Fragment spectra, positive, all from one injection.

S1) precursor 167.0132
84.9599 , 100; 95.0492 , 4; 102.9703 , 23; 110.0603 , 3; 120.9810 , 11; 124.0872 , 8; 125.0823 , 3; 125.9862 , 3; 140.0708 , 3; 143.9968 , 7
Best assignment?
Reads as inorganic or metal-containing ion. RT = 5.0 min

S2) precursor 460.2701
85.0292 , 3; 91.0549 , 3; 107.0861 , 3; 119.0856 , 100 (C9H11+); 120.0906 , 11; 125.8428 , 3; 128.9548 , 4; 135.0822 , 29; 323.1636 , 3; 324.1678 , 4
Best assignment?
Ion C26H38NO6+, likely [M+NH4]+ of C26H34O6; structure open. This scan alone may not settle the call. RT = 5.0 min

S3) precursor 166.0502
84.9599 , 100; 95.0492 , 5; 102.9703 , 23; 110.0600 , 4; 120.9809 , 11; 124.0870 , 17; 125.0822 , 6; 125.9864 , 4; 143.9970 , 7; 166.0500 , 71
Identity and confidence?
Likely calcium adduct ion: CaC2H12N3O3+. RT = 5.0 min

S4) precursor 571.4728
79.0545 , 54 (C6H7+); 81.0702 , 69 (C6H9+); 83.0857 , 69 (C6H11+); 91.0543 , 32 (C7H7+); 93.0700 , 68 (C7H9+); 95.0857 , 71 (C7H11+); 97.1014 , 53 (C7H13+); 109.1012 , 34 (C8H13+); 121.1012 , 47 (C9H13+); 571.4733 , 100 (C37H63O4+ (precursor))
Annotation?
Best ion formula, uncertain: C37H63O4+. RT = 5.0 min

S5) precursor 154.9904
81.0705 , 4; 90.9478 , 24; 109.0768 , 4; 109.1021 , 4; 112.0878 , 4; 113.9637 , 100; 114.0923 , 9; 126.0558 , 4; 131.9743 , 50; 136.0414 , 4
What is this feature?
Likely iron adduct ion: FeC4H7N2O+. RT = 5.0 min

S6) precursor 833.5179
79.0546 , 13 (C6H7+); 81.0701 , 29 (C6H9+); 83.0858 , 13 (C6H11+); 85.1013 , 11 (C6H13+); 93.0699 , 18 (C7H9+); 95.0856 , 31 (C7H11+); 109.1013 , 17 (C8H13+); 121.1014 , 12 (C9H13+); 573.4880 , 100 (C37H65O4+); 574.4921 , 46
Annotation?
Tentatively the lipid PI 34:3 (C43H77O13P, [M+H]+). RT = 5.1 min

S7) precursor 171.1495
83.0857 , 12 (C6H11+ loss of C3H8N2O); 89.0710 , 70 (C3H9N2O+ loss of C6H10); 90.0749 , 2; 99.0079 , 9; 109.1019 , 2; 122.0208 , 5; 130.0624 , 2; 148.9791 , 6; 150.0141 , 9; 171.1494 , 100 (C9H19N2O+ (precursor))
Annotation?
Ion C9H19N2O+, likely [M+H]+ of C9H18N2O; structure open. This scan alone may not settle the call. RT = 5.1 min.
Structure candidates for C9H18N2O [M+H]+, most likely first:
  1-Cyclohexyl-3-ethylurea, CCNC(=O)NC1CCCCC1 11%
  other 89%

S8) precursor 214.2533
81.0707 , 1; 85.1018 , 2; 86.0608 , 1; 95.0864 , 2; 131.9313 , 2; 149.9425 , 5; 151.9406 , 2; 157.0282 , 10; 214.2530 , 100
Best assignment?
Ion formula C14H32N+; adduct and structure open. This scan alone may not settle the call. RT = 5.1 min

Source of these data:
Species: Zea mays with Bacillus subtilis
MS platform: Q-Exactive
Preparation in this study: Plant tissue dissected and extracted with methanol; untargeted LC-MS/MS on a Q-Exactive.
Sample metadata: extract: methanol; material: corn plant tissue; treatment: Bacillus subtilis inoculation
Project: Corn-Bacillus Interaction V
